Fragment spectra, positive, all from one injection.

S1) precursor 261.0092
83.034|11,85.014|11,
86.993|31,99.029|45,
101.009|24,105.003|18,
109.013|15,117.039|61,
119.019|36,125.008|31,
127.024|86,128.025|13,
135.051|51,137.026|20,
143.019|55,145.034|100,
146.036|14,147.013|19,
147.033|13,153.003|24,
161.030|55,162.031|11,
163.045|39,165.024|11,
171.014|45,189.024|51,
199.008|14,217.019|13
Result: Neutral losses: CO2 to 217.019. Eluted at 0.8 min.

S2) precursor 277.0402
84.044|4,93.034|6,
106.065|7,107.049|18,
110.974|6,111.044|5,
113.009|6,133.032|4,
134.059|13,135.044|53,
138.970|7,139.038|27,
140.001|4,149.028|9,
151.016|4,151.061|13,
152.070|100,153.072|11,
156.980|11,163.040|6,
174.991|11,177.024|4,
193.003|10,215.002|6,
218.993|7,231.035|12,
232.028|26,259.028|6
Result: Neutral losses: CH2O2 to 231.035. Small ions: 151.061 C6H7N4O+, 106.065 C7H8N+. Ranked ion formulas (unconfirmed): C9H14N2O4PS+, score 0.11. Eluted at 1.0 min.

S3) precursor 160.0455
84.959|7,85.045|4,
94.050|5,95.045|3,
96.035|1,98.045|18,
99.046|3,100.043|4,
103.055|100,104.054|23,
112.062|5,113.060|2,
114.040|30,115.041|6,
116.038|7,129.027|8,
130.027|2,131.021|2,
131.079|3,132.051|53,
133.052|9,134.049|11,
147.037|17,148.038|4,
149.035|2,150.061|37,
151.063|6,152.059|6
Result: Neutral losses: CO to 132.051, CH2O2 to 114.040. Eluted at 1.0 min.

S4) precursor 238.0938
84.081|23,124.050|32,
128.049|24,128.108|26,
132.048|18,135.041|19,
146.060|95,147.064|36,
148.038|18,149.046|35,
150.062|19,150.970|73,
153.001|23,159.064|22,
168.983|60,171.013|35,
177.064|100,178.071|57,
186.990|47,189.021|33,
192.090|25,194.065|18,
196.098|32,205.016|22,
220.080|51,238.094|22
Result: Ion C9H12N5O3+, likely [M+H]+ of C9H11N5O3; structure open. Eluted at 1.2 min.

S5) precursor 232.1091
150.129|2,168.108|3,
178.122|3 [C11H16NO+],182.116|4,
196.133|7 [C11H18NO2+],232.110|100 [C11H19ClNO2+ (precursor)]
Result: Ion formula probably C11H19ClNO2+. A better scan would help confirm this. (p = 0.70). Eluted at 1.6 min.
Chance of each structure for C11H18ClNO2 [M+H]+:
- CC1CCC(Cl)C2CC(C(=O)O)CNC12 7%
- 5-chloro-4-hexyl-6,7-dihydro-5H-1,3-oxazepin-2-one, CCCCCCC1=NC(=O)OCCC1Cl 4%
- 3-(3-azabicyclo[3.3.1]nonan-3-yl)-2-chloropropanoic acid, O=C(O)C(Cl)CN1CC2CCCC(C2)C1 3%
- not listed 86%

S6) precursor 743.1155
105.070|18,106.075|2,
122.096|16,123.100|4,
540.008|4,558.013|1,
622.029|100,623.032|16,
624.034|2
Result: Small ions: 122.096 C8H12N+, 105.070 C8H9+. Eluted at 2.2 min.

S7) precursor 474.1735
84.045|4 [C4H6NO+],132.045|8 [C8H6NO+],
134.062|4,194.067|5 [C7H8N5O2+],
259.120|6,284.117|10,
302.126|13,327.119|54,
328.123|17,345.129|100 [C15H17N6O4+],
346.134|31
Result: Likely Folinic acid, Nc1nc(=O)c2c([nH]1)NCC(CNc1ccc(C(=O)NC(CCC(=O)O)C(=O)O)cc1)N2C=O (C20H23N7O7, [M+H]+). Likely class: Carboxylic acids and derivatives. (p = 0.75). Eluted at 3.4 min.
Chance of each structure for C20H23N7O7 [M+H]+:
- Folinic acid, Nc1nc(=O)c2c([nH]1)NCC(CNc1ccc(C(=O)NC(CCC(=O)O)C(=O)O)cc1)N2C=O 75%
- CN1C(=O)c2nc(N)nc(=O)n2CC1CNc1ccc(C(=O)NC(CCC(=O)O)C(=O)O)cc1 5%
- 10-Formyltetrahydrofolate, Nc1nc2c(c(=O)[nH]1)NC(CN(C=O)c1ccc(C(=O)NC(CCC(=O)O)C(=O)O)cc1)CN2 3%
- not listed 17%

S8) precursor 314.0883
93.058|9,106.040|98 [C5H4N3+],
108.055|26 [C5H6N3+],120.044|36 [C7H6NO+],
124.051|26 [C5H6N3O+],125.055|5,
134.036|15,170.072|9,
177.041|100,178.043|7,
195.051|24 [C7H7N4O3+],225.075|9,
270.096|7,296.076|71 [C14H10N5O3+],
297.080|12
Result: Likely 4-[(2,4-dioxo-1H-pteridin-6-yl)methylamino]benzoic acid, O=C(O)c1ccc(NCc2cnc3[nH]c(=O)[nH]c(=O)c3n2)cc1 (C14H11N5O4, [M+H]+). (p = 0.75). Eluted at 3.9 min.
Chance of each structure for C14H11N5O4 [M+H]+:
- 4-[(2,4-dioxo-1H-pteridin-6-yl)methylamino]benzoic acid, O=C(O)c1ccc(NCc2cnc3[nH]c(=O)[nH]c(=O)c3n2)cc1 75%
- not listed 25%

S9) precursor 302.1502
86.097|4 [C5H12N+],114.055|15 [C5H8NO2+],
116.071|10 [C5H10NO2+],117.058|4,
130.065|18 [C9H8N+],132.081|48 [C9H10N+],
142.065|8 [C10H8N+],144.080|9 [C10H10N+],
145.084|5,159.091|100 [C10H11N2+],
160.095|9,170.059|20,
171.060|6,285.123|7 [C16H17N2O3+]
Result: [M+H]+ of C16H19N3O3; probably trp-pro, NC(Cc1c[nH]c2ccccc12)C(=O)N1CCCC1C(=O)O or a near isomer. (p = 0.84). Eluted at 3.9 min.
Chance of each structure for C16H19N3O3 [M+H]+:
- trp-pro, NC(Cc1c[nH]c2ccccc12)C(=O)N1CCCC1C(=O)O 84%
- not listed 16%

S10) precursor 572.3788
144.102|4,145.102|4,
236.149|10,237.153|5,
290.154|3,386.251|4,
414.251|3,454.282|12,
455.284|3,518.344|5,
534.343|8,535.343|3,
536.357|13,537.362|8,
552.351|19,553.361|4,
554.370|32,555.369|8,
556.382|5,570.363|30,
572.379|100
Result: Neutral losses: 2 H2O to 536.357. Small ions: 144.102 C7H14NO2+. Eluted at 4.8 min.

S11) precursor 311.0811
92.050|13 [C6H6N+],105.070|2,
107.087|1,108.045|42 [C6H6NO+],
109.047|3,109.101|1,
110.061|3,121.101|1,
127.050|5 [C5H7N2O2+],131.085|3,
133.101|1,140.045|1,
141.052|3,145.100|2,
154.061|11 [C6H8N3O2+],155.068|7,
156.012|31 [C6H6NO2S+],156.077|100 [C6H10N3O2+],
157.014|3,157.050|3,
157.081|4,158.009|2,
158.078|1,173.057|7,
218.022|7 [C6H8N3O4S+],230.080|4,
245.102|10,311.078|17 [C12H15N4O4S+ (precursor)]
Result: Likely Sulfadimethoxine, COc1cc(NS(=O)(=O)c2ccc(N)cc2)nc(OC)n1 (C12H14N4O4S, [M+H]+). Likely class: Benzene and substituted derivatives. (p = 0.79). Eluted at 4.9 min.
Chance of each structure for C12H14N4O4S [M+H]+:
- Sulfadimethoxine, COc1cc(NS(=O)(=O)c2ccc(N)cc2)nc(OC)n1 79%
- sulphamoprine, COc1cc(OC)nc(NS(=O)(=O)c2ccc(N)cc2)n1 9%
- Sulfadoxine, COc1ncnc(NS(=O)(=O)c2ccc(N)cc2)c1OC 5%
- not listed 7%

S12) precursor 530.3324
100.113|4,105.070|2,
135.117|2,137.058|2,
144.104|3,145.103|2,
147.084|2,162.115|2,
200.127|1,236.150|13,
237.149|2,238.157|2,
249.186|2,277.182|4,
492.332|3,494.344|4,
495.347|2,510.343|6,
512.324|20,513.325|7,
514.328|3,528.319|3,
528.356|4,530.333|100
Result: Small ions: 135.117 C10H15+, 105.070 C8H9+. Eluted at 4.9 min.

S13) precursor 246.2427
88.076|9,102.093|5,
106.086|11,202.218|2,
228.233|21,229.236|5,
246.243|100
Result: Composition C14H32NO2+; not identified further. A better scan would help confirm this. Eluted at 4.9 min.

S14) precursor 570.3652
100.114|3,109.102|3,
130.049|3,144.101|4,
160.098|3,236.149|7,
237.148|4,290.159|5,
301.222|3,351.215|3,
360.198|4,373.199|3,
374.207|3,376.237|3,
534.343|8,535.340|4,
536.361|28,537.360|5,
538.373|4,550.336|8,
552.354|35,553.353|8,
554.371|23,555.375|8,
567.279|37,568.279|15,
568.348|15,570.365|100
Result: Neutral losses: H2O to 552.354, 2 H2O to 534.343. Eluted at 4.9 min.

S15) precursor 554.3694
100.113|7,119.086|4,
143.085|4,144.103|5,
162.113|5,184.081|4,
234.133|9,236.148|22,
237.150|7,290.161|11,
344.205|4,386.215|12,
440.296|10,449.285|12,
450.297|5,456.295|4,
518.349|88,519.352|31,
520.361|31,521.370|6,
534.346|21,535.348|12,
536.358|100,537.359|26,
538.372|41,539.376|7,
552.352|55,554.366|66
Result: Ion formula probably C30H52NO8+. Eluted at 5.1 min.

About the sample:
Organism or sample type: Sargassum
Acquired on: maXis
Preparation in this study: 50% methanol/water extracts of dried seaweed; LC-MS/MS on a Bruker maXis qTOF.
Material: seaweed thallus
Extract: 50% methanol/water
Title: Macroalgae samples from Kona, HI
Repository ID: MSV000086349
